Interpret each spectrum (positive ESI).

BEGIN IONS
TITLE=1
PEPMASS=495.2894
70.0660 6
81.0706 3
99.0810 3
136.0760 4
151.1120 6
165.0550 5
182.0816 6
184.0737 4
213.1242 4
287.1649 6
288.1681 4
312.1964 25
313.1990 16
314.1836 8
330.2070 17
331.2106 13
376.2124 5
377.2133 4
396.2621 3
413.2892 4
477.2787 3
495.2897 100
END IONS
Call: Mass differences fit H2O to 477.2787. Ranked ion formulas (unconfirmed): C26H43N2O5S+ (score 0.61, explains 96%). Under C26H43N2O5S+: main product ions: 477.2787 C26H41N2O4S+, 377.2133 C17H33N2O5S+, 331.2106 C21H31OS+, 330.2070 C20H28NO3+, 313.1990 C21H29S+, 312.1964 C20H26NO2+, 287.1649 C18H23O3+, 213.1242 C10H17N2O3+, 182.0816 C9H12NO3+, 165.0550 C9H9O3+, 151.1120 C10H15O+, 136.0760 C8H10NO+, 99.0810 C6H11O+, 81.0706 C6H9+, 70.0660 C4H8N+. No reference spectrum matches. RT = 704 s

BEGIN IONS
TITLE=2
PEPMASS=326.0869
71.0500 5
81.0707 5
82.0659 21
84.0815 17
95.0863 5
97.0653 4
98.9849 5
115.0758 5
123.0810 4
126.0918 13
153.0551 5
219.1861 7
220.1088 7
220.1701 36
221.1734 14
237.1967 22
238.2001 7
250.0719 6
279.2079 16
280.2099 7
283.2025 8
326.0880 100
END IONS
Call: Fragments with one fitting formula: 95.0863 C7H11+, 84.0815 C5H10N+, 82.0659 C5H8N+, 81.0707 C6H9+, 71.0500 C4H7O+. Often a marker: 84.0815 (lysine or pipecolate immonium); isomers are possible. No formula scored well. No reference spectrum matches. RT = 701 s

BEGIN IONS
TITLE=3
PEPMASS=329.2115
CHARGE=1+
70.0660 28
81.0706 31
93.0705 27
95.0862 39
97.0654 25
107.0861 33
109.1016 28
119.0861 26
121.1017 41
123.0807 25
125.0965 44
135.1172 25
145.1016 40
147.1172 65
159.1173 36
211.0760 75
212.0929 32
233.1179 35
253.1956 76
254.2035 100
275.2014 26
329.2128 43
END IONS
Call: Fragments with one fitting formula: 159.1173 C12H15+, 147.1172 C11H15+, 145.1016 C11H13+, 135.1172 C10H15+, 121.1017 C9H13+, 119.0861 C9H11+, 109.1016 C8H13+, 107.0861 C8H11+, 97.0654 C6H9O+, 95.0862 C7H11+, 93.0705 C7H9+, 81.0706 C6H9+, 70.0660 C4H8N+. Often a marker: 70.0660 (proline immonium); isomers are possible. No formula scored well. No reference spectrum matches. RT = 689 s

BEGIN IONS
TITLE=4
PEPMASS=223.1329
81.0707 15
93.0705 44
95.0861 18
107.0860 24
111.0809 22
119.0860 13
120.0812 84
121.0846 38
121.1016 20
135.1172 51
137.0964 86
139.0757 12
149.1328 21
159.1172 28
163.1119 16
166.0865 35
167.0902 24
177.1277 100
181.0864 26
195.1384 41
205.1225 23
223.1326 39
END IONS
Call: Mass differences fit CO to 195.1384, C3H6 to 181.0864, CH2O2 to 177.1277, CH2O2 + H2O to 159.1172. Fragments with one fitting formula: 159.1172 C12H15+, 149.1328 C11H17+, 135.1172 C10H15+, 121.1016 C9H13+, 119.0860 C9H11+, 107.0860 C8H11+, 95.0861 C7H11+, 93.0705 C7H9+, 81.0707 C6H9+. No formula scored well. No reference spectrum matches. RT = 690 s

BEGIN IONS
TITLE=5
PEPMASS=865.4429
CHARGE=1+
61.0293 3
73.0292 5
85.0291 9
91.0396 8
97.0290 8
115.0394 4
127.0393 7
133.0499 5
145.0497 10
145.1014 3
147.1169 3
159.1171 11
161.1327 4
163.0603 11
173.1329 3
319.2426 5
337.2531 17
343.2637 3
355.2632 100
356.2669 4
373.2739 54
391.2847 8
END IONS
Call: Fragments with one fitting formula: 159.1171 C12H15+, 97.0290 C5H5O2+, 91.0396 C3H7O3+, 85.0291 C4H5O2+. No formula scored well. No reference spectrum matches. RT = 701 s

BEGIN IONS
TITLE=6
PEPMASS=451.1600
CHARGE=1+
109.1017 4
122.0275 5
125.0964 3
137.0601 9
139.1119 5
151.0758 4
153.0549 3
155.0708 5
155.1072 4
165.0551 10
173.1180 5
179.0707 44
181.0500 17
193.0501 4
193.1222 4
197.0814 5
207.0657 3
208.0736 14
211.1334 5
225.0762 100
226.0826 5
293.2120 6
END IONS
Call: C22H27O10+; most likely C22H26O10 as [M+H]+. No structure assigned. RT = 691 s.
Peak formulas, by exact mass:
- 137.0601 = C8H9O2+
- 139.1119 = C9H15O+
- 155.0708 = C8H11O3+
- 165.0551 = C9H9O3+
- 173.1180 = C9H17O3+
- 179.0707 = C10H11O3+
- 181.0500 = C9H9O4+
- 193.0501 = C10H9O4+
- 197.0814 = C10H13O4+
- 208.0736 = C11H12O4+•
- 211.1334 = C12H19O3+
- 225.0762 = C11H13O5+
Chance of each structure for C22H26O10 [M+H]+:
- COc1cc(C(=O)C(CO)Oc2c(OC)cc(C(=O)CCO)cc2OC)cc(OC)c1O (in silico) 0.12
- COc1cc(C(=O)CC(O)Oc2c(OC)cc(C(=O)CCO)cc2OC)cc(OC)c1O 0.03
- none of these 0.85

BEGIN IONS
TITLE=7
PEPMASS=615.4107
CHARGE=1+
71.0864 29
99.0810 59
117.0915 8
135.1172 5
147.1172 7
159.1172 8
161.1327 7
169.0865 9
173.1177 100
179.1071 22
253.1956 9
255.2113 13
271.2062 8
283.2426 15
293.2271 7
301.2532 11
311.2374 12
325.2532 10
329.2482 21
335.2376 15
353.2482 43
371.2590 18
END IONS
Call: Fragments with one fitting formula: 161.1327 C12H17+, 159.1172 C12H15+, 147.1172 C11H15+, 135.1172 C10H15+, 99.0810 C6H11O+, 71.0864 C5H11+. No formula scored well. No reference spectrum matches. RT = 700 s

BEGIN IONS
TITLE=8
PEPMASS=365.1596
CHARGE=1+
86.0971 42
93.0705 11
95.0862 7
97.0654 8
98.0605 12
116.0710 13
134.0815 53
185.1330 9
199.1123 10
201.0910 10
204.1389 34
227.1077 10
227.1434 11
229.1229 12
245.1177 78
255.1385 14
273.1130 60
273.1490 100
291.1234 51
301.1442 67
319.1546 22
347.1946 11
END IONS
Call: Mass differences fit CH2O2 to 319.1546, CH2O2 + H2O to 301.1442. Fragments with one fitting formula: 134.0815 C5H12NO3+, 116.0710 C5H10NO2+, 97.0654 C6H9O+, 95.0862 C7H11+, 93.0705 C7H9+, 86.0971 C5H12N+. Often a marker: 86.0971 (leucine or isoleucine immonium); isomers are possible. No formula scored well. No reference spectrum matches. RT = 698 s

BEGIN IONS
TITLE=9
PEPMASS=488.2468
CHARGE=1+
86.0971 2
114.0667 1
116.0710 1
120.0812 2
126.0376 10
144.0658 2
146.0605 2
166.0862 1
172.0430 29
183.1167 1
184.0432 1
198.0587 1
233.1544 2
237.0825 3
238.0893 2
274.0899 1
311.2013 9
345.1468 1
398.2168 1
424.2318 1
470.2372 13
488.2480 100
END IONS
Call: Mass differences fit H2O to 470.2372. Ranked ion formulas (unconfirmed): C27H38NO5S+ (score 0.75, explains 94%). Under C27H38NO5S+: fragment formulas: 470.2372 C27H36NO4S+, 424.2318 C26H34NO2S+, 311.2013 C21H27O2+, 274.0899 C15H16NO2S+, 238.0893 C12H16NO2S+, 233.1544 C15H21O2+, 184.0432 C8H10NO2S+, 172.0430 C7H10NO2S+, 166.0862 C9H12NO2+, 146.0605 C9H8NO+, 144.0658 C6H10NO3+, 126.0376 C6H8NS+, 120.0812 C8H10N+, 116.0710 C5H10NO2+, 86.0971 C5H12N+. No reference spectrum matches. RT = 688 s

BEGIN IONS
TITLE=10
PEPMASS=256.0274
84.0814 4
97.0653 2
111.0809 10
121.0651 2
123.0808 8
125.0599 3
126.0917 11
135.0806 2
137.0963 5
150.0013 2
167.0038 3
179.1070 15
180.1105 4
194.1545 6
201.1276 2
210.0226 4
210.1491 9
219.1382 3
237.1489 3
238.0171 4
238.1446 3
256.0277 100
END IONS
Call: Mass differences fit H2O to 238.0171, CH2O2 to 210.0226. No formula scored well. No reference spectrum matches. RT = 691 s

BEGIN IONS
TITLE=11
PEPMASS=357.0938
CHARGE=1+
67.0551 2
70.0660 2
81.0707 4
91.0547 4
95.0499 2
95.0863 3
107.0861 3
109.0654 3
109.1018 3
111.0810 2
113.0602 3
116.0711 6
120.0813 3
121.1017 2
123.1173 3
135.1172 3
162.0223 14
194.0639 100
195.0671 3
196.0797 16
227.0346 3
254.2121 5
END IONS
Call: Fragments with one fitting formula: 116.0711 C5H10NO2+. Ranked ion formulas (unconfirmed): C15H21N2O4S2+ (score 0.30, explains 92%). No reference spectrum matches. RT = 700 s

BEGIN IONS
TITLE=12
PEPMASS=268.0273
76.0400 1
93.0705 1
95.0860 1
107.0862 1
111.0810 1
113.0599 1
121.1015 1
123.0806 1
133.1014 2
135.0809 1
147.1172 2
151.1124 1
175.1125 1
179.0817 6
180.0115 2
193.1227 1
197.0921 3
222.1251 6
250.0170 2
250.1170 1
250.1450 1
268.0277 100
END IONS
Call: Mass differences fit H2O to 250.0170. Fragments with one fitting formula: 93.0705 C7H9+. No formula scored well. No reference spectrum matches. RT = 695 s

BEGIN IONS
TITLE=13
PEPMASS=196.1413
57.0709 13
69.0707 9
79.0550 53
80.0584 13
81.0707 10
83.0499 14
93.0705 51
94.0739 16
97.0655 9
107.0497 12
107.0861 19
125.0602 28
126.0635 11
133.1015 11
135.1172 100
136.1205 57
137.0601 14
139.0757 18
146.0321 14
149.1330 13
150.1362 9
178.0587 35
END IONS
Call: Ion formula C12H19O2+; adduct and structure open. What was isolated is the M+1 isotope of that ion. RT = 686 s

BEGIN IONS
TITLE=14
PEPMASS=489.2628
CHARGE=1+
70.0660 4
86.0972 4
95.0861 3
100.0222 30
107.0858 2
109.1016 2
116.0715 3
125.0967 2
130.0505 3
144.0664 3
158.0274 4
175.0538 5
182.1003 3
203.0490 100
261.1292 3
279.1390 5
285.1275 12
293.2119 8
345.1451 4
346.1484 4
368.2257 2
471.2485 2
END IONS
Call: Tentative composition C23H41N2O7S+. RT = 683 s.
Peak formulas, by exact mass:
- 70.0660 = C4H8N+
- 86.0972 = C5H12N+
- 100.0222 = C4H6NS+
- 175.0538 = C6H11N2O2S+
- 279.1390 = C11H23N2O4S+
- 285.1275 = C13H21N2O3S+
- 293.2119 = C18H29O3+ (loss of C5H12N2O4S)
Chance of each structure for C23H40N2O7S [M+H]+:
- CCCCCC(O)C(C=CC(=O)CCCCCCCC(=O)O)SCC(N)C(=O)NCC(=O)O (in silico) 0.20
- none of these 0.80

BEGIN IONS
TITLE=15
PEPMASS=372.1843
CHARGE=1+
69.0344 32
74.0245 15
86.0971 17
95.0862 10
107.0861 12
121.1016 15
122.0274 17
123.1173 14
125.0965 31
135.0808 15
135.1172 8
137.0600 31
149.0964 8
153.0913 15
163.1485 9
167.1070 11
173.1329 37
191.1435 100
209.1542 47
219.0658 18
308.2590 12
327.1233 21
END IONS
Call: C18H30NO5S+; most likely C18H29NO5S as [M+H]+. No structure assigned. Class: Carboxylic acids and derivatives. RT = 684 s.
Peak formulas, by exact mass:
- 69.0344 = C4H5O+
- 74.0245 = C2H4NO2+
- 86.0971 = C5H12N+
- 95.0862 = C7H11+
- 107.0861 = C8H11+
- 121.1016 = C9H13+
- 122.0274 = C3H8NO2S+
- 123.1173 = C9H15+
- 125.0965 = C8H13O+
- 135.0808 = C9H11O+
- 135.1172 = C10H15+
- 137.0600 = C8H9O2+
- 149.0964 = C10H13O+
- 153.0913 = C9H13O2+
- 163.1485 = C12H19+
- 167.1070 = C10H15O2+
- 173.1329 = C13H17+ (loss of C5H13NO5S)
- 191.1435 = C13H19O+ (loss of C5H11NO4S)
- 209.1542 = C13H21O2+ (loss of C5H9NO3S)

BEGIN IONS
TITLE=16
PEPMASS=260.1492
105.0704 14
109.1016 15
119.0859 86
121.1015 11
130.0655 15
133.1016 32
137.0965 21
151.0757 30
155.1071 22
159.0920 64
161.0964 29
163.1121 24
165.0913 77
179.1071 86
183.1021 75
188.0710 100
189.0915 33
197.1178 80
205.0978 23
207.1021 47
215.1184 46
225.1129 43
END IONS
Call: C12H22NO5+; most likely C12H18O5 as [M+NH4]+. No structure assigned. RT = 696 s.
Peak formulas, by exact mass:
- 105.0704 = C8H9+ (loss of C4H13NO5)
- 109.1016 = C8H13+ (loss of C4H9NO5)
- 119.0859 = C9H11+ (loss of C3H11NO5)
- 121.1015 = C9H13+ (loss of C3H9NO5)
- 133.1016 = C10H13+ (loss of C2H9NO5)
- 137.0965 = C9H13O+ (loss of C3H9NO4)
- 151.0757 = C9H11O2+ (loss of C3H11NO3)
- 155.1071 = C9H15O2+ (loss of C3H7NO3)
- 161.0964 = C11H13O+ (loss of CH9NO4)
- 163.1121 = C11H15O+ (loss of CH7NO4)
- 165.0913 = C10H13O2+ (loss of C2H9NO3)
- 179.1071 = C11H15O2+ (loss of CH7NO3)
- 183.1021 = C10H15O3+ (loss of C2H7NO2)
- 189.0915 = C12H13O2+ (loss of H9NO3)
- 197.1178 = C11H17O3+ (loss of CH5NO2)
- 207.1021 = C12H15O3+ (loss of 2 H2O + NH3)
- 225.1129 = C12H17O4+ (loss of H2O + NH3)

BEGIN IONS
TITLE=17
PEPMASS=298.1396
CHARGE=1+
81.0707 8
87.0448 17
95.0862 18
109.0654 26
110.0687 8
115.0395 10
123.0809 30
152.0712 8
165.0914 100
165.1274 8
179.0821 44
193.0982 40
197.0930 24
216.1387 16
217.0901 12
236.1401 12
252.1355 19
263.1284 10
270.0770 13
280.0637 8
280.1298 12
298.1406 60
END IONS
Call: C13H20N3O5+; most likely C13H19N3O5 as [M+H]+. No structure assigned. This scan alone may not settle the call. RT = 688 s.
Peak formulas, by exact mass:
- 81.0707 = C6H9+
- 87.0448 = C4H7O2+
- 95.0862 = C7H11+
- 109.0654 = C7H9O+ (loss of C6H11N3O4)
- 115.0395 = C5H7O3+ (loss of C8H13N3O2)
- 123.0809 = C8H11O+ (loss of C5H9N3O4)
- 152.0712 = C8H10NO2+ (loss of C5H10N2O3)
- 165.0914 = C10H13O2+ (loss of C3H7N3O3)
- 165.1274 = C11H17O+ (loss of C2H3N3O4)
- 179.0821 = C9H11N2O2+ (loss of C4H9NO3)
- 193.0982 = C10H13N2O2+ (loss of C3H7NO3)
- 197.0930 = C9H13N2O3+ (loss of C4H7NO2)
- 236.1401 = C12H18N3O2+ (loss of CH2O3)
- 252.1355 = C12H18N3O3+ (loss of CH2O2)
- 280.1298 = C13H18N3O4+ (loss of H2O)
- 298.1406 = precursor

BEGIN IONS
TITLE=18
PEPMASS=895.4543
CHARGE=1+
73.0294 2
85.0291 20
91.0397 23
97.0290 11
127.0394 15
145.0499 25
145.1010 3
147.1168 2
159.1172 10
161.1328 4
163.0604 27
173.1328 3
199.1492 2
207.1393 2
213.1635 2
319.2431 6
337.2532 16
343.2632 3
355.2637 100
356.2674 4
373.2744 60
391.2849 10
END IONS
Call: Tentative composition C42H71O20+. RT = 688 s.
Peak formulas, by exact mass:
- 85.0291 = C4H5O2+
- 91.0397 = C3H7O3+
- 97.0290 = C5H5O2+
- 127.0394 = C6H7O3+
- 145.0499 = C6H9O4+
- 159.1172 = C12H15+
- 163.0604 = C6H11O5+
- 319.2431 = C24H31+
- 337.2532 = C24H33O+
- 355.2637 = C24H35O2+
- 373.2744 = C24H37O3+
- 391.2849 = C24H39O4+

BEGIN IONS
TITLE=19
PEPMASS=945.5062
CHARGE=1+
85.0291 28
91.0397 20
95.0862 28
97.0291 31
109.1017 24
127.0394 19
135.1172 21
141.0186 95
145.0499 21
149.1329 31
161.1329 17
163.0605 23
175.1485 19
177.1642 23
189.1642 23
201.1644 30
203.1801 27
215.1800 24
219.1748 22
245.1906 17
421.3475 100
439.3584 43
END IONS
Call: C47H77O19+; most likely C47H76O19 as [M+H]+. No structure assigned. RT = 686 s.
Peak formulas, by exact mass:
- 85.0291 = C4H5O2+
- 91.0397 = C3H7O3+
- 95.0862 = C7H11+
- 97.0291 = C5H5O2+
- 109.1017 = C8H13+
- 127.0394 = C6H7O3+
- 135.1172 = C10H15+
- 141.0186 = C6H5O4+
- 145.0499 = C6H9O4+
- 149.1329 = C11H17+
- 161.1329 = C12H17+
- 163.0605 = C6H11O5+
- 175.1485 = C13H19+
- 177.1642 = C13H21+
- 189.1642 = C14H21+
- 201.1644 = C15H21+
- 203.1801 = C15H23+
- 215.1800 = C16H23+
- 219.1748 = C15H23O+
- 245.1906 = C17H25O+
- 421.3475 = C30H45O+
- 439.3584 = C30H47O2+
Chance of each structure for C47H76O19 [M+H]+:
- Kudzusaponin SA2, CC1(C)CC2C3=CCC4C5(C)CCC(OC6OC(C(=O)O)C(O)C(O)C6OC6OC(CO)C(O)C(O)C6O)C(C)(CO)C5CCC4(C)C3(C)CCC2(C)C(OC2OCC(O)C(O)C2O)C1O 0.15
- none of these 0.85

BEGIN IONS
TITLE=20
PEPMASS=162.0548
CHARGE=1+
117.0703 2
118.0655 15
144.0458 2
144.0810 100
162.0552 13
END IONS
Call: C9H8NO2+; most likely C9H7NO2 as [M+H]+. No structure assigned. Much of the strong signal is not assigned to this ion. RT = 701 s

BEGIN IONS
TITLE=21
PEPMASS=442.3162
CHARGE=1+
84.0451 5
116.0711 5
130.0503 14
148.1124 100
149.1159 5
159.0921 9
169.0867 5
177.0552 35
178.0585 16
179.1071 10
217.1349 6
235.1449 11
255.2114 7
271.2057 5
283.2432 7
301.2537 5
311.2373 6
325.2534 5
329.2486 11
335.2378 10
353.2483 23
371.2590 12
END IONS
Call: A weak lead: CAR 17:2;O2, C24H43NO6, [M+H]+. This scan alone may not settle the call. RT = 702 s.
Peak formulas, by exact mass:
- 84.0451 = C4H6NO+
- 116.0711 = C5H10NO2+
- 130.0503 = C5H8NO3+
- 148.1124 = C10H14N+
- 169.0867 = C9H13O3+
- 177.0552 = C10H9O3+
- 179.1071 = C11H15O2+
- 283.2432 = C21H31+ (loss of C3H13NO6)
- 301.2537 = C21H33O+ (loss of C3H11NO5)
- 311.2373 = C22H31O+ (loss of C2H13NO5)
- 325.2534 = C23H33O+ (loss of CH11NO5)
- 329.2486 = C22H33O2+ (loss of C2H11NO4)
- 353.2483 = C24H33O2+ (loss of H11NO4)
- 371.2590 = C24H35O3+ (loss of H9NO3)

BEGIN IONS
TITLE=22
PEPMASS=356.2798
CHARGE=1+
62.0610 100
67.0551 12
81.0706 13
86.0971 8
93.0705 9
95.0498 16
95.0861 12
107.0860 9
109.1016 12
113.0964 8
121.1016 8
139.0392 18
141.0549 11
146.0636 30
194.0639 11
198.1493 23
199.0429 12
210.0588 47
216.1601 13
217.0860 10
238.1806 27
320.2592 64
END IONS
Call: C20H38NO4+; most likely C20H37NO4 as [M+H]+. No structure assigned. RT = 707 s.
Peak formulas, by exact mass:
- 62.0610 = C2H8NO+
- 67.0551 = C5H7+
- 81.0706 = C6H9+
- 86.0971 = C5H12N+
- 93.0705 = C7H9+
- 95.0498 = C6H7O+
- 95.0861 = C7H11+
- 107.0860 = C8H11+
- 109.1016 = C8H13+
- 113.0964 = C7H13O+
- 121.1016 = C9H13+
- 139.0392 = C7H7O3+
- 141.0549 = C7H9O3+
- 198.1493 = C11H20NO2+ (loss of C9H18O2)
- 216.1601 = C11H22NO3+ (loss of C9H16O)
- 238.1806 = C14H24NO2+ (loss of C6H14O2)
- 320.2592 = C20H34NO2+ (loss of 2 H2O)

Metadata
Organism or sample type: Mus musculus
Instrument: Q-Exactive
Study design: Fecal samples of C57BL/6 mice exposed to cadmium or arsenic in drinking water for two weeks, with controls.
Material: feces
Medium: drinking water
Time: 2 weeks exposure
Method: nanoLC Q-Exactive positive DDA
Strain: C57BL/6
Data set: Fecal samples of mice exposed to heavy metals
